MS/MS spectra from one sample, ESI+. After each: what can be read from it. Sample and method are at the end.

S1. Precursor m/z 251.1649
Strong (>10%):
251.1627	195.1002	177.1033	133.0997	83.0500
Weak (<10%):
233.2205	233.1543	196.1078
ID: Ion formula C15H23O3+; adduct and structure open. A better scan would help confirm this. Retention 318 s.

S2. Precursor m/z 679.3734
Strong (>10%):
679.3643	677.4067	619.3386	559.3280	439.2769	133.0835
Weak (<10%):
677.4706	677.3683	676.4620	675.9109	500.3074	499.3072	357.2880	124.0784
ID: Neutral losses: C6H12O6 to 499.3072. No confident formula. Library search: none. Retention 404 s.

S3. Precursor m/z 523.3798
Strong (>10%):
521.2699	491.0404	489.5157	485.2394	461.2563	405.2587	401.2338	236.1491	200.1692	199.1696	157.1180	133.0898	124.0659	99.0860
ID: No confident formula. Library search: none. Retention 341 s.

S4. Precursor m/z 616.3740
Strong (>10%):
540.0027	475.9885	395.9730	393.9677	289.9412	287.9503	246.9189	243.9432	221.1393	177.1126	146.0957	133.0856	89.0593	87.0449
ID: Low-mass fragments fit 146.0957 C10H12N+, 89.0593 C4H9O2+, 87.0449 C4H7O2+. Commonly read as 89.0593 (polyethylene glycol unit), though other structures fit. No confident formula. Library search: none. Retention 252 s.

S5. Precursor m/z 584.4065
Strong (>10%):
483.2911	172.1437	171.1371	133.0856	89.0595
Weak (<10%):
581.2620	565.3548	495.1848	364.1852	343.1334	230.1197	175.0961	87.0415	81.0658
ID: Low-mass fragments fit 89.0595 C4H9O2+. Commonly read as 89.0595 (polyethylene glycol unit), though other structures fit. No confident formula. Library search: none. Retention 302 s.

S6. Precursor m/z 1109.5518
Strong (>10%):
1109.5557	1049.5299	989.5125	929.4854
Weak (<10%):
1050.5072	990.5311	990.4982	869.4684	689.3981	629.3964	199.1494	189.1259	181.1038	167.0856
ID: Neutral losses: C2H4O2 to 1049.5299, C6H12O6 to 929.4854. No confident formula. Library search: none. Retention 411 s.

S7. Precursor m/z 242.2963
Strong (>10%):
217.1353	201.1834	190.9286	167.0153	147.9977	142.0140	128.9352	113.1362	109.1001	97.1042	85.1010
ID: No confident formula. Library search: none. Retention 422 s.

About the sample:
Source: Homo sapiens
MS platform: maXis
Study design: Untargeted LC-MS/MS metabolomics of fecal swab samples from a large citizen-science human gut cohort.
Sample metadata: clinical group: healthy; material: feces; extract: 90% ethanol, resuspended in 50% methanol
Dataset: AmericanGut3K dataset
Accession: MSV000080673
